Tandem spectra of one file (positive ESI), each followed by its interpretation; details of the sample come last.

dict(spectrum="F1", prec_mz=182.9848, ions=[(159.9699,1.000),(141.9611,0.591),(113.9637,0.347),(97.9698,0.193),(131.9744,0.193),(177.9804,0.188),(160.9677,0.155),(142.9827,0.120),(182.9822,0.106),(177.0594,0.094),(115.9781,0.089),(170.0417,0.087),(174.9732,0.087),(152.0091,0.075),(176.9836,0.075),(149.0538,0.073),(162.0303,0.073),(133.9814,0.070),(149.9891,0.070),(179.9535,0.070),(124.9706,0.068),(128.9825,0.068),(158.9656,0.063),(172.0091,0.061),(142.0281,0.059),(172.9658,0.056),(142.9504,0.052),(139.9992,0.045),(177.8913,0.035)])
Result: Likely inorganic or metal-containing ion. Confidence 0.80. RT 44 s.

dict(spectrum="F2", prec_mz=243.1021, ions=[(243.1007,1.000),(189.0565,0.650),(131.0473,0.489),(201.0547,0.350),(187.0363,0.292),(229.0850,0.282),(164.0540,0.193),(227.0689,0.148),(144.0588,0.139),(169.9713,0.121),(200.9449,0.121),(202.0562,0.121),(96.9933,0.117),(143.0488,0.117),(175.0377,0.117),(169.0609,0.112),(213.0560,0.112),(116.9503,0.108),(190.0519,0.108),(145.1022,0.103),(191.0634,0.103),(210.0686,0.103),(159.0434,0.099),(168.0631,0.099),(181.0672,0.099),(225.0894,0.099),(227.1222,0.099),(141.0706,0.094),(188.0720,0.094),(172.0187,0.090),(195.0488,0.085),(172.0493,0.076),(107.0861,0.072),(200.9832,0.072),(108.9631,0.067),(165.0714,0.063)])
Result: The ion is C15H15O3+. RT 44 s.

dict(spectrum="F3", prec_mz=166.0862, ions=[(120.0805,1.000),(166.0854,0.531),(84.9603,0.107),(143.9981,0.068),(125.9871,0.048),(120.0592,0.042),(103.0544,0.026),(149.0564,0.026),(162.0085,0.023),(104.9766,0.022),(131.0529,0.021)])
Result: Best structure, with high confidence: Phenylalanine, NC(Cc1ccccc1)C(=O)O (C9H11NO2, [M+H]+). Likely class: Carboxylic acids and derivatives. A better scan would help confirm this. Confidence 0.92. RT 45 s.
Fragment ions: 166.0854 precursor; 120.0805 C8H10N+ phenylalanine immonium
Ranked candidates for C9H11NO2 [M+H]+: Phenylalanine, NC(Cc1ccccc1)C(=O)O, p=0.92; other, p=0.08

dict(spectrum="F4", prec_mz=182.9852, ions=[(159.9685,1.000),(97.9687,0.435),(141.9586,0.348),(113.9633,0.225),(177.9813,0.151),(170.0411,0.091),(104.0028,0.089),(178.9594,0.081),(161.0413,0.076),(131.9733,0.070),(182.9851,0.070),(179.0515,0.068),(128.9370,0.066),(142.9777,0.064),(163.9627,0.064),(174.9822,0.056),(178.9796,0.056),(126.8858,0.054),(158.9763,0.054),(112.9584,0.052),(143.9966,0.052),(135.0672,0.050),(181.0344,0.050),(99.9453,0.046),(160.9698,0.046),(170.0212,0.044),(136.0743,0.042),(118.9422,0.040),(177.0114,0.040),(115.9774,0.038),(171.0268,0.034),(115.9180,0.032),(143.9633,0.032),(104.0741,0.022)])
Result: Likely inorganic or metal-containing ion. Confidence 0.80. RT 45 s.

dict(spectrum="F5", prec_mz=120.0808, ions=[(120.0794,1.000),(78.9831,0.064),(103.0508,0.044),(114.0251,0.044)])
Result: Tentative composition C8H10N+. Possibly formed in the source. RT 45 s.

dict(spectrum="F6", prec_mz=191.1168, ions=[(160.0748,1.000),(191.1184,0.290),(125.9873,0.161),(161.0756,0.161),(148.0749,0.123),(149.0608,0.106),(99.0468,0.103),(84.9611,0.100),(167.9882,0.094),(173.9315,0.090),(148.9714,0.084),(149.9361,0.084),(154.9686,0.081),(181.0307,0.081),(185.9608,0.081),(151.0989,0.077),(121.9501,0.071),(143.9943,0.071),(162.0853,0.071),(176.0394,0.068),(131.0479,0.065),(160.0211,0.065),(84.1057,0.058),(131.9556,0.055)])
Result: Ion C11H15N2O+, likely [M+H]+ of C11H14N2O; structure open. A better scan would help confirm this. Confidence 0.92. RT 45 s.
Fragment ions: 191.1184 precursor; 160.0748 C10H10NO+ (CH5N lost); 148.0749 C9H10NO+ (C2H5N lost); 131.0479 C9H7O+ (C2H8N2 lost)
Ranked candidates for C11H14N2O [M+H]+: N-Methylserotonin, CNCCc1c[nH]c2ccc(O)cc12, p=0.22; Norpsilocin, CNCCc1c[nH]c2cccc(O)c12, p=0.06; alline, CN1CCC2(O)c3ccccc3NC12, p=0.04; other, p=0.68

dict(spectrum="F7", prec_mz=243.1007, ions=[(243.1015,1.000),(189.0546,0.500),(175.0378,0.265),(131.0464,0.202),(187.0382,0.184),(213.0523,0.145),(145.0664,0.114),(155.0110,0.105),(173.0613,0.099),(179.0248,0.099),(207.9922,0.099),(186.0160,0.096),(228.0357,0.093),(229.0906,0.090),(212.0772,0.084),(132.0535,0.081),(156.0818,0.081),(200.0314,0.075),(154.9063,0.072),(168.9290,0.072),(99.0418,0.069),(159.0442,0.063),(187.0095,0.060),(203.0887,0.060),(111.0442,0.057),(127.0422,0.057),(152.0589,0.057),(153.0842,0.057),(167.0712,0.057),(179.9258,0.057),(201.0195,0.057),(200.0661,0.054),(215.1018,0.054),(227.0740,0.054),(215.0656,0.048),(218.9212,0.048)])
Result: Tentative composition C15H15O3+. RT 45 s.

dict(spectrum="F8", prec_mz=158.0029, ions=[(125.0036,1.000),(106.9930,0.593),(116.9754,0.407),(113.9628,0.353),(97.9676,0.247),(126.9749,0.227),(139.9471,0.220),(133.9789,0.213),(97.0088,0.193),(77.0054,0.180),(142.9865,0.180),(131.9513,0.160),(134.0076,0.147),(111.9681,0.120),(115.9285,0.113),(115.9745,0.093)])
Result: Likely inorganic or metal-containing ion. A better scan would help confirm this. Confidence 0.78. RT 46 s.

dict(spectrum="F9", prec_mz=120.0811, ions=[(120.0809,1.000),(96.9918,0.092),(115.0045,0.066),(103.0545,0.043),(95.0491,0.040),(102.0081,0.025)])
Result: Tentative composition C8H10N+. RT 46 s.

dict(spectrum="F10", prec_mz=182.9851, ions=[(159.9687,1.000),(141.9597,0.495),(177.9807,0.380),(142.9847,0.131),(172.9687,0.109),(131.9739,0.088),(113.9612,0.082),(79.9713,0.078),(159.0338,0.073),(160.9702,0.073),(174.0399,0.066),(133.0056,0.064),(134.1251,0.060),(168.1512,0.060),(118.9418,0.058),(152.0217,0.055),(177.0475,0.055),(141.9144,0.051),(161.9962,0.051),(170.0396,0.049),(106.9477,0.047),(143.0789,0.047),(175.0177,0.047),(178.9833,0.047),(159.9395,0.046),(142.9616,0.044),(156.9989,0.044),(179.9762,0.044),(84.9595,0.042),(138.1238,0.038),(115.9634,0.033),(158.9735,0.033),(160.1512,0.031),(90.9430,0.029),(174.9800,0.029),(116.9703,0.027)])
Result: Likely inorganic or metal-containing ion. Confidence 0.80. RT 46 s.

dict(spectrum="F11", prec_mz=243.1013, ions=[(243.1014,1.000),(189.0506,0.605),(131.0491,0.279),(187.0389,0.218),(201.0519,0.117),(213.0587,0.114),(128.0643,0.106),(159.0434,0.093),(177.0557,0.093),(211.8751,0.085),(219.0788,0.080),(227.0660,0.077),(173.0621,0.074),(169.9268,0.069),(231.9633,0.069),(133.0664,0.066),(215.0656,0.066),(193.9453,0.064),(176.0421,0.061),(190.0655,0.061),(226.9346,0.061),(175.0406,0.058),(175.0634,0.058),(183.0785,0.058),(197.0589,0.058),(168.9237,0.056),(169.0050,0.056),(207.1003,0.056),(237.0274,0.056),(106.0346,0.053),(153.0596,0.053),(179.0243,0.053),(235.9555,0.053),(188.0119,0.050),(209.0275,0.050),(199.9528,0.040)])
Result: The ion is C15H15O3+. RT 47 s.

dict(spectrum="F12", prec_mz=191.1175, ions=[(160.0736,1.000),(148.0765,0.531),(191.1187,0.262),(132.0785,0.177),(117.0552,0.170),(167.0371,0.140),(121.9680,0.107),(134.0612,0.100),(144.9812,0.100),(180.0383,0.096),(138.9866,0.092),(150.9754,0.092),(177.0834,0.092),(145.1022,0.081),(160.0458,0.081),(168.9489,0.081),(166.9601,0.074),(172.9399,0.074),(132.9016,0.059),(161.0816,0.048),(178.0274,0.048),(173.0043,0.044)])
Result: The ion is C11H15N2O+. A better scan would help confirm this. Some main peaks are unassigned, so the spectrum may be mixed. RT 47 s.

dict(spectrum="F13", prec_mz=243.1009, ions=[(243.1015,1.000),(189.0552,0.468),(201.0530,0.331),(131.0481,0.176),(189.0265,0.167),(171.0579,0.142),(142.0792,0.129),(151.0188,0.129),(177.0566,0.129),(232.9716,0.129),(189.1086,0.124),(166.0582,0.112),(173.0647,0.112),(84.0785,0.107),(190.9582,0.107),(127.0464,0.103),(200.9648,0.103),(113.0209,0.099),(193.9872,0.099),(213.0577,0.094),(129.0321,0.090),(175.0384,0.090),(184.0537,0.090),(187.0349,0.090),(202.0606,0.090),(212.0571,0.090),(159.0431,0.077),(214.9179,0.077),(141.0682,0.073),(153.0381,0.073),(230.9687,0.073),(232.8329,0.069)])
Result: Tentatively Auraptenol, C=C(C)C(O)Cc1c(OC)ccc2ccc(=O)oc12 or a related isomer (C15H16O4, [M+H-H2O]+). RT 48 s.

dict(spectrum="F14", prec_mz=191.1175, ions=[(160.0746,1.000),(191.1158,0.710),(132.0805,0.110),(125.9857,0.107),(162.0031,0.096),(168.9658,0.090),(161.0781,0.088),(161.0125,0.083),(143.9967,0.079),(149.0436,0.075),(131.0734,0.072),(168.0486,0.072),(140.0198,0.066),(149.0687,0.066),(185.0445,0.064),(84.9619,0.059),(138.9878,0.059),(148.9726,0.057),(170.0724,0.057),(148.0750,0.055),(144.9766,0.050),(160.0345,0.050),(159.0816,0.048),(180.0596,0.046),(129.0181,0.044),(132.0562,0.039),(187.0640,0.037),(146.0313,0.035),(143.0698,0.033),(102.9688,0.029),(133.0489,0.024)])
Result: Ion C11H15N2O+, likely [M+H]+ of C11H14N2O; structure open. Confidence 0.87. RT 48 s.
Fragment ions: 191.1158 precursor; 160.0746 C10H10NO+ (CH5N lost); 148.0750 C9H10NO+ (C2H5N lost); 132.0805 C9H10N+ (C2H5NO lost)
Ranked candidates for C11H14N2O [M+H]+: N-Methylserotonin, CNCCc1c[nH]c2ccc(O)cc12, p=0.32; Norpsilocin, CNCCc1c[nH]c2cccc(O)c12, p=0.17; Cc1cc(C2=CC3CCC2N3C)on1, p=0.03; other, p=0.48

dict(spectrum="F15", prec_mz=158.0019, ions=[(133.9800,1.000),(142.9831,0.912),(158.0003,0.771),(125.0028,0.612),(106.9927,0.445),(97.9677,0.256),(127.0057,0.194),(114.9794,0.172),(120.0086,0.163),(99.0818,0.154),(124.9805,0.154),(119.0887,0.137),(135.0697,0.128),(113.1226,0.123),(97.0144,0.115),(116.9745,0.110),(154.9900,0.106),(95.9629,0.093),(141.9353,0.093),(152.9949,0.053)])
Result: Likely inorganic or metal-containing ion. Confidence 0.80. RT 49 s.

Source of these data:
Organism: Citrus sinensis
Instrument: maXis 4G
Preparation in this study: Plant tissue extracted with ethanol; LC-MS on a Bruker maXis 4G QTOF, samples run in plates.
Health: Non-Survivor
Genotype: rootstock: Sour Orange
Strain: Parson Brown
Hlb disease rating: 1
Material: Roots
Dataset: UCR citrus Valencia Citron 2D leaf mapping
